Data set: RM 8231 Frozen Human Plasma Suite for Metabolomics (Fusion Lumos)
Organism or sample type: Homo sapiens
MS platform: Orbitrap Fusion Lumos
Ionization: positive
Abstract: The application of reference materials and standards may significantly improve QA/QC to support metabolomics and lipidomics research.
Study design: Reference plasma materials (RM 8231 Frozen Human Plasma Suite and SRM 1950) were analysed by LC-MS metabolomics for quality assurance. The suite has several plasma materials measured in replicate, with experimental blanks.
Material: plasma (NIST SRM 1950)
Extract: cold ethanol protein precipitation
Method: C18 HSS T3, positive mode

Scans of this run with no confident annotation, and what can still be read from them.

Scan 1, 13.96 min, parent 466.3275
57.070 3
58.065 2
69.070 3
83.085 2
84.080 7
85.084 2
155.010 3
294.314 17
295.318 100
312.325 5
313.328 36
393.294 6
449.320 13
Best ion formula, uncertain: C23H49NO6P+.

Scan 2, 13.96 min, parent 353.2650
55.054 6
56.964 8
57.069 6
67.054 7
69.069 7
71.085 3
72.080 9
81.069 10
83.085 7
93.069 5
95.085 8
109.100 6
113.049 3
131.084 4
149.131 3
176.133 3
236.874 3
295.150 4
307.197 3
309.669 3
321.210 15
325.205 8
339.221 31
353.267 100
Low-mass fragments fit 149.131 C11H17+, 131.084 C10H11+, 109.100 C8H13+, 95.085 C7H11+, 93.069 C7H9+, 83.085 C6H11+, 81.069 C6H9+, 72.080 C4H10N+, 71.085 C5H11+, 69.069 C5H9+, 67.054 C5H7+, 57.069 C4H9+, 55.054 C4H7+. No formula scored well. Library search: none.

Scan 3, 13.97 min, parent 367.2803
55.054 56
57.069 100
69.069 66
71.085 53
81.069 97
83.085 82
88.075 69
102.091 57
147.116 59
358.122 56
Best ion formula, uncertain: C20H40NaO4+. Another ion of the same compound would help confirm this.
Annotated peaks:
  55.054 = C4H7+
  57.069 = C4H9+
  69.069 = C5H9+
  71.085 = C5H11+
  81.069 = C6H9+
  83.085 = C6H11+
  147.116 = C11H15+

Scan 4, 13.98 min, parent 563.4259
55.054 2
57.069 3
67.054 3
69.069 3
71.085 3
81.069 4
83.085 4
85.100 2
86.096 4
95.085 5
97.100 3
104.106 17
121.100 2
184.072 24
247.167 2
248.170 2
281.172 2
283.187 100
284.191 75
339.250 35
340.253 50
Best ion formula, uncertain: C32H60NaO6+. Another ion of the same compound would help confirm this.
Annotated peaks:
  81.069 = C6H9+
  83.085 = C6H11+
  95.085 = C7H11+
  184.072 = C9H12O4+•
  283.187 = C14H28NaO4+
  339.250 = C20H35O4+

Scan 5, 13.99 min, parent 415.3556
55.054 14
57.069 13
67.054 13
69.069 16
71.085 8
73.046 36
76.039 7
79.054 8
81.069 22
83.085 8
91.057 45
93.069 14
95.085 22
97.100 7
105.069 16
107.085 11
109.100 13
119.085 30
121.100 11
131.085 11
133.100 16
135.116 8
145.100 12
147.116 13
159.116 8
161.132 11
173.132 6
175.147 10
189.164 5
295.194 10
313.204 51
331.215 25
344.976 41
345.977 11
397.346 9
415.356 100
Best ion formula, uncertain: C28H47O2+.
Annotated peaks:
  55.054 = C4H7+
  57.069 = C4H9+
  67.054 = C5H7+
  69.069 = C5H9+
  71.085 = C5H11+
  79.054 = C6H7+
  81.069 = C6H9+
  83.085 = C6H11+
  93.069 = C7H9+
  95.085 = C7H11+
  97.100 = C7H13+
  105.069 = C8H9+
  107.085 = C8H11+
  109.100 = C8H13+
  119.085 = C9H11+
  121.100 = C9H13+
  131.085 = C10H11+
  133.100 = C10H13+
  135.116 = C10H15+
  145.100 = C11H13+
  147.116 = C11H15+
  159.116 = C12H15+
  161.132 = C12H17+
  173.132 = C13H17+
  175.147 = C13H19+
  415.356 = precursor

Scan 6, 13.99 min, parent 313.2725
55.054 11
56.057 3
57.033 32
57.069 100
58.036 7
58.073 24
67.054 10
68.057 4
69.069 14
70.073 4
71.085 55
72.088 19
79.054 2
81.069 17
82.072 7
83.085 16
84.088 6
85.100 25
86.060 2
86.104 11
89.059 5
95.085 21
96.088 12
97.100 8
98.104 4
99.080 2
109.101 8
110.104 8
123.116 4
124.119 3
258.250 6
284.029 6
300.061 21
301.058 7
A weak lead: MG 16:0, C19H38O4, [M+H-H2O]+.
Annotated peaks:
  55.054 = C4H7+
  57.033 = C3H5O+
  57.069 = C4H9+
  67.054 = C5H7+
  69.069 = C5H9+
  71.085 = C5H11+
  81.069 = C6H9+
  83.085 = C6H11+
  85.100 = C6H13+
  95.085 = C7H11+
  97.100 = C7H13+
  109.101 = C8H13+

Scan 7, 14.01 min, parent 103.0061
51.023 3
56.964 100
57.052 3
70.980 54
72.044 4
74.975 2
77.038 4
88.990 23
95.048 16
Reads as calcium adduct ion (CaC2H7O2+).

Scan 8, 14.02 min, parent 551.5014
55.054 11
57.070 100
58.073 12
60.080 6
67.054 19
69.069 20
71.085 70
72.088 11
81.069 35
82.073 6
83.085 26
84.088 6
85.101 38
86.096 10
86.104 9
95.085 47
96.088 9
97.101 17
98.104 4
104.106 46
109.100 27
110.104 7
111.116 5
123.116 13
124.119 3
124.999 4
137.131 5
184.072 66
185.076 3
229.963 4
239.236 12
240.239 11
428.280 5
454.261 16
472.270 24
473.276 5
Low-mass fragments fit 123.116 C9H15+, 109.100 C8H13+, 104.106 C5H14NO+, 97.101 C7H13+, 95.085 C7H11+, 86.096 C5H12N+, 85.101 C6H13+, 83.085 C6H11+, 81.069 C6H9+, 71.085 C5H11+, 69.069 C5H9+, 67.054 C5H7+, 60.080 C3H10N+, 57.070 C4H9+, 55.054 C4H7+. Often a marker: 104.106 (choline); isomers are possible. No formula scored well. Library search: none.

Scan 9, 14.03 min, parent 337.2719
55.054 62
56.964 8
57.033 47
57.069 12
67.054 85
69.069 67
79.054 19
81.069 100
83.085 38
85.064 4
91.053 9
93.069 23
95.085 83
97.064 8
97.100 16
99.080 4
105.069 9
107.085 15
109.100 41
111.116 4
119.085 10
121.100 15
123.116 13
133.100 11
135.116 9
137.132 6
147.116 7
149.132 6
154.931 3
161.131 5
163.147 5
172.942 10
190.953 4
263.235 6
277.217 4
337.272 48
Probably MG 18:2, C21H38O4, as [M+H-H2O]+.
Annotated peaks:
  55.054 = C4H7+
  57.033 = C3H5O+
  57.069 = C4H9+
  67.054 = C5H7+
  69.069 = C5H9+
  79.054 = C6H7+
  81.069 = C6H9+
  83.085 = C6H11+
  91.053 = C7H7+
  93.069 = C7H9+
  95.085 = C7H11+
  97.064 = C6H9O+
  97.100 = C7H13+
  99.080 = C6H11O+
  105.069 = C8H9+
  107.085 = C8H11+
  109.100 = C8H13+
  111.116 = C8H15+
  119.085 = C9H11+
  121.100 = C9H13+
  123.116 = C9H15+
  133.100 = C10H13+
  135.116 = C10H15+
  137.132 = C10H17+
  147.116 = C11H15+
  149.132 = C11H17+
  161.131 = C12H17+
  163.147 = C12H19+
  263.235 = C18H31O+ (loss of C3H6O2)
  337.272 = precursor

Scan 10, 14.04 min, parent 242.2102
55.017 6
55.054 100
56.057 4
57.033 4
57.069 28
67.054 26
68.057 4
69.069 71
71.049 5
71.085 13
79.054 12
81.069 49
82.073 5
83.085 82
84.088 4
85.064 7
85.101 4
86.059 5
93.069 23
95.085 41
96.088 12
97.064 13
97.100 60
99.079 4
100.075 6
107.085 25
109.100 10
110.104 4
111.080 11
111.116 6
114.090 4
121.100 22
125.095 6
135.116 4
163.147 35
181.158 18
Best ion formula, uncertain: C14H28NO2+.
Annotated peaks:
  55.017 = C3H3O+
  55.054 = C4H7+
  57.033 = C3H5O+
  57.069 = C4H9+
  67.054 = C5H7+
  69.069 = C5H9+
  71.049 = C4H7O+
  71.085 = C5H11+
  79.054 = C6H7+
  81.069 = C6H9+
  83.085 = C6H11+
  85.064 = C5H9O+
  86.059 = C4H8NO+
  93.069 = C7H9+
  95.085 = C7H11+
  97.064 = C6H9O+
  97.100 = C7H13+
  99.079 = C6H11O+
  100.075 = C5H10NO+
  107.085 = C8H11+
  109.100 = C8H13+
  111.080 = C7H11O+
  111.116 = C8H15+
  121.100 = C9H13+
  125.095 = C8H13O+
  163.147 = C12H19+ (loss of C2H9NO2)
  181.158 = C12H21O+ (loss of C2H7NO)

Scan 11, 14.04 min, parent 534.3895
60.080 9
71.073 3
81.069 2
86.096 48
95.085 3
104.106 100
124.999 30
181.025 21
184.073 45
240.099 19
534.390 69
A weak lead: LPC O-20:2, C28H56NO6P, [M+H]+.
Annotated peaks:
  60.080 = C3H10N+
  86.096 = C5H12N+
  104.106 = C5H14NO+
  124.999 = C2H6O4P+
  181.025 = C5H10O5P+
  184.073 = C5H15NO4P+
  240.099 = C8H19NO5P+
  534.390 = precursor

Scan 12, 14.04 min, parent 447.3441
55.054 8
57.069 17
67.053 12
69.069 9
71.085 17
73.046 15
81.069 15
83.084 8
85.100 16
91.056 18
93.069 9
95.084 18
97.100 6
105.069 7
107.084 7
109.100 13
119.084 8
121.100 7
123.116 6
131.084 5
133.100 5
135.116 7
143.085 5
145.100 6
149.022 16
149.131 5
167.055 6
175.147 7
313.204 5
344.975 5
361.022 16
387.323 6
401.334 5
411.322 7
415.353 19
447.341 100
Precursor loses 2 H2O to 411.322, C2H4O2 to 387.323. Low-mass fragments fit 149.131 C11H17+, 145.100 C11H13+, 143.085 C11H11+, 135.116 C10H15+, 133.100 C10H13+, 123.116 C9H15+, 121.100 C9H13+, 119.084 C9H11+, 109.100 C8H13+, 107.084 C8H11+, 105.069 C8H9+, 97.100 C7H13+, 95.084 C7H11+, 93.069 C7H9+, 85.100 C6H13+, 83.084 C6H11+, 81.069 C6H9+, 71.085 C5H11+, 69.069 C5H9+, 67.053 C5H7+, 57.069 C4H9+, 55.054 C4H7+. No formula scored well. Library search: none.

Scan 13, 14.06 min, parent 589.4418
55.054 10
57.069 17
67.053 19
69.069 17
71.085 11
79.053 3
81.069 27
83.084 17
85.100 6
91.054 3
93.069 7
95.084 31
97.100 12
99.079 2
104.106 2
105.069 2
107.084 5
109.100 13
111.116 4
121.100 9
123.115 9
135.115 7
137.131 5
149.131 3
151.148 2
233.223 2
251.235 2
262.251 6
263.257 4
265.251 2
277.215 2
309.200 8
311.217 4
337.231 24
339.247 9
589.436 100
Low-mass fragments fit 151.148 C11H19+, 149.131 C11H17+, 135.115 C10H15+, 123.115 C9H15+, 111.116 C8H15+, 105.069 C8H9+, 104.106 C5H14NO+, 97.100 C7H13+, 93.069 C7H9+, 91.054 C7H7+, 85.100 C6H13+, 83.084 C6H11+, 81.069 C6H9+, 79.053 C6H7+, 71.085 C5H11+, 69.069 C5H9+, 67.053 C5H7+, 57.069 C4H9+, 55.054 C4H7+. No formula scored well. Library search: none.

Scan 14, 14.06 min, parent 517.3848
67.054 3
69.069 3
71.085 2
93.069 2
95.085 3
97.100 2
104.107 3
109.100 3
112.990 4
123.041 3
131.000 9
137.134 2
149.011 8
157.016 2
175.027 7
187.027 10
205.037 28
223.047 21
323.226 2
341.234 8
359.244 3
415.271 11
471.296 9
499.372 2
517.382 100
Best ion formula, uncertain: C30H54NaO5+. Another ion of the same compound would help confirm this.

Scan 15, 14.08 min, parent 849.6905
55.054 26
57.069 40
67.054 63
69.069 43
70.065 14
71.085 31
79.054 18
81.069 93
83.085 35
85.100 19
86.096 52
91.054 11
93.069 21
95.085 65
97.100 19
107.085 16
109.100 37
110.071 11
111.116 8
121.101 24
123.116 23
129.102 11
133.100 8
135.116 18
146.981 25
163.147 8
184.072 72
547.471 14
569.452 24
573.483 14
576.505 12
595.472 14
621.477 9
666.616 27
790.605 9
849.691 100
Low-mass fragments fit 163.147 C12H19+, 135.116 C10H15+, 133.100 C10H13+, 129.102 C6H13N2O+, 123.116 C9H15+, 121.101 C9H13+, 111.116 C8H15+, 110.071 C5H8N3+, 109.100 C8H13+, 107.085 C8H11+, 97.100 C7H13+, 95.085 C7H11+, 93.069 C7H9+, 91.054 C7H7+, 86.096 C5H12N+, 85.100 C6H13+, 83.085 C6H11+, 81.069 C6H9+, 79.054 C6H7+, 71.085 C5H11+, 70.065 C4H8N+, 69.069 C5H9+, 67.054 C5H7+, 57.069 C4H9+, 55.054 C4H7+. No formula scored well. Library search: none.

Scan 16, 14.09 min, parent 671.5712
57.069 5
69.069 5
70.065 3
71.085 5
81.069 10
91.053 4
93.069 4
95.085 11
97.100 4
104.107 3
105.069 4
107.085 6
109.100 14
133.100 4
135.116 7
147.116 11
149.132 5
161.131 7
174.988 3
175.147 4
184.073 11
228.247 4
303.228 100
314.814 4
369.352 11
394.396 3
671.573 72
A weak lead: CE 18:2, C45H76O2, [M+Na]+.
Annotated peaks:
  57.069 = C4H9+
  69.069 = C5H9+
  71.085 = C5H11+
  81.069 = C6H9+
  93.069 = C7H9+
  95.085 = C7H11+
  107.085 = C8H11+
  109.100 = C8H13+
  133.100 = C10H13+
  135.116 = C10H15+
  147.116 = C11H15+
  149.132 = C11H17+
  161.131 = C12H17+
  303.228 = C18H32NaO2+
  671.573 = precursor
